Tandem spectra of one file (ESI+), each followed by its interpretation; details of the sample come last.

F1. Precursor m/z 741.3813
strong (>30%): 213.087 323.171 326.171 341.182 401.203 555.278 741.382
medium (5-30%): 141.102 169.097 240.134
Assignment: No confident formula. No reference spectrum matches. RT 132 s.

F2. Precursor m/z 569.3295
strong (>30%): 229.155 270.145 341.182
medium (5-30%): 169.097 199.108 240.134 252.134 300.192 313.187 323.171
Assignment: C24H46N6NaO8+; most likely C24H46N6O8 as [M+Na]+. No structure assigned. A better scan would help confirm this. RT 136 s.
Annotated peaks: 169.097 C8H13N2O2+; 199.108 C9H15N2O3+; 229.155 C11H21N2O3+; 240.134 C11H18N3O3+; 252.134 C12H18N3O3+; 270.145 C12H20N3O4+; 341.182 C15H25N4O5+
Chance of each structure for C24H46N6O8 [M+Na]+: 35% CC(=O)N(O)CCCCCNC(=O)CCC(=O)N(O)CCCCCNC(=O)CCC(=O)N(O)CCCCN; 4% CC(=O)N(O)CCCCN=C(O)CCC(=O)N(O)CCCCCN=C(O)CCC(=O)N(O)CCCCCN; 61% other

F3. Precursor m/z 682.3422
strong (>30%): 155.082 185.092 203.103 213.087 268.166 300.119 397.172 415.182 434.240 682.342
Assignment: Small ions: 155.082 C7H11N2O2+. No confident formula. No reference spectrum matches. RT 143 s.

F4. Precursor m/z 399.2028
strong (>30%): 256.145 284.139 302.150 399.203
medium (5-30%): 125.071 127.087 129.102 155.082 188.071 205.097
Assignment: Tentatively O=C(O)C(Cc1c[nH]c2ccccc12)NC(=O)C1CCCN1C(=O)C1CCCN1 or a related isomer (C21H26N4O4, [M+H]+). RT 158 s.
Annotated peaks: 125.071 C6H9N2O+; 127.087 C6H11N2O+; 155.082 C7H11N2O2+; 188.071 C11H10NO2+; 205.097 C11H13N2O2+; 256.145 C15H18N3O+; 284.139 C16H18N3O2+; 302.150 C16H20N3O3+; 399.203 C21H27N4O4+ (precursor)
Chance of each structure for C21H26N4O4 [M+H]+: 41% O=C(O)C(Cc1c[nH]c2ccccc12)NC(=O)C1CCCN1C(=O)C1CCCN1; 59% other

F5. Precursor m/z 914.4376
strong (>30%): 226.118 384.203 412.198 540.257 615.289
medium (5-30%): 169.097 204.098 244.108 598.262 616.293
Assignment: No confident formula. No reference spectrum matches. RT 171 s.

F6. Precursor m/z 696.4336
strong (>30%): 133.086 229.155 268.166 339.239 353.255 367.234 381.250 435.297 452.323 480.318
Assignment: Small ions: 133.086 C6H13O3+. Possible markers: 133.086 (polyethylene glycol unit). No confident formula. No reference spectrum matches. RT 191 s.

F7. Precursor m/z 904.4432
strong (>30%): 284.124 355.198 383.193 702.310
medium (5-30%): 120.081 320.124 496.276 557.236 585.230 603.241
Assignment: Small ions: 120.081 C8H10N+. Possible markers: 120.081 (phenylalanine immonium). No confident formula. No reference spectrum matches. RT 192 s.

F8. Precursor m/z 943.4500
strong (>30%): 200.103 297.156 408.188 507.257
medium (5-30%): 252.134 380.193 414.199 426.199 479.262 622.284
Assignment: No confident formula. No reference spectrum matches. RT 195 s.

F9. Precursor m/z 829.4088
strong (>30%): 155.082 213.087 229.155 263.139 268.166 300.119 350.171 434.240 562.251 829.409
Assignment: No confident formula. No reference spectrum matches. RT 206 s.

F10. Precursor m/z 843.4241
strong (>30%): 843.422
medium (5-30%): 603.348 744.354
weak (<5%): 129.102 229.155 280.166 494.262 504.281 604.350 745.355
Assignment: C38H60N8NaO12+; most likely C38H60N8O12 as [M+Na]+. No structure assigned. Another ion of the same compound would help confirm this. RT 209 s.
Annotated peaks: 229.155 C11H21N2O3+; 843.422 C38H60N8NaO12+ (precursor)

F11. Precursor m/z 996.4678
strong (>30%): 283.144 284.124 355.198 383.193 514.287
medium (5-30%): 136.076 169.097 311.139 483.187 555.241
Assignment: Small ions: 136.076 C8H10NO+. Possible markers: 136.076 (tyrosine immonium). No confident formula. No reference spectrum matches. RT 222 s.

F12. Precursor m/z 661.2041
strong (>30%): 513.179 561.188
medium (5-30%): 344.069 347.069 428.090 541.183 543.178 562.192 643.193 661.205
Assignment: Candidate ion formulas, none certain: C34H33N2O12+, score 0.17. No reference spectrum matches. RT 223 s.

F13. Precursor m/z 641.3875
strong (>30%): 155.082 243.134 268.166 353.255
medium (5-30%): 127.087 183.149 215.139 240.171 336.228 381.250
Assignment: C30H53N6O9+; most likely C30H52N6O9 as [M+H]+. No structure assigned. RT 226 s.
Annotated peaks: 127.087 C6H11N2O+; 155.082 C7H11N2O2+; 183.149 C10H19N2O+; 215.139 C10H19N2O3+; 240.171 C12H22N3O2+; 243.134 C11H19N2O4+; 268.166 C13H22N3O3+; 336.228 C18H30N3O3+
Chance of each structure for C30H52N6O9 [M+H]+: 11% CC(C)CC(NC(=O)C(CCC(=O)O)NC(=O)C(CC(C)C)NC(=O)CNC(=O)C(CC(C)C)NC(=O)C1CCCN1)C(=O)O (in silico); 89% other

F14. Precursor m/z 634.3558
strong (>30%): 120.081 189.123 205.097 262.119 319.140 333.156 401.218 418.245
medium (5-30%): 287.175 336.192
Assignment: C30H48N7O8+; most likely C30H47N7O8 as [M+H]+. No structure assigned. RT 232 s.
Annotated peaks: 120.081 C8H10N+; 189.123 C8H17N2O3+; 205.097 C11H13N2O2+; 262.119 C13H16N3O3+; 287.175 C17H23N2O2+
Chance of each structure for C30H47N7O8 [M+H]+: 13% CCC(C)C(NC(=O)C(C)NC(=O)CNC(=O)C(Cc1ccccc1)NC(=O)C(N)CC(N)=O)C(=O)NC(CC(C)C)C(=O)O; 4% CCC(C)C(NC(=O)CNC(=O)C(C)NC(=O)C(CC(C)C)NC(=O)C(Cc1ccccc1)NC(=O)C(N)CC(N)=O)C(=O)O (in silico); 83% other

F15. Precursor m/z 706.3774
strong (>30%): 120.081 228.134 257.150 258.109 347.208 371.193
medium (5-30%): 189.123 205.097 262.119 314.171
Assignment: Small ions: 120.081 C8H10N+. Possible markers: 120.081 (phenylalanine immonium). Candidate ion formulas, none certain: C32H56N3O14+, score 0.20. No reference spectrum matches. RT 253 s.

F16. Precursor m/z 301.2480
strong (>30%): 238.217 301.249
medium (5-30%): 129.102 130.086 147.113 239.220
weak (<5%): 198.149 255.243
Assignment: Tentatively C10:0 N-Acyl Lysine, CCCCCCCCCC(=O)NCCCCC(N)C(=O)O or a related isomer (C16H32N2O3, [M+H]+). Class: Carboxylic acids and derivatives. RT 280 s.
Annotated peaks: 130.086 C6H12NO2+; 147.113 C6H15N2O2+; 238.217 C15H28NO+; 255.243 C15H31N2O+; 301.249 C16H33N2O3+ (precursor)

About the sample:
Source: Streptomyces sp.
Mass spectrometer: Q Exactive
Medium: ISP-2 agar
Extract: methanol
Time: 14 days
Method: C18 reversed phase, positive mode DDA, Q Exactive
Material: culture extract
Project: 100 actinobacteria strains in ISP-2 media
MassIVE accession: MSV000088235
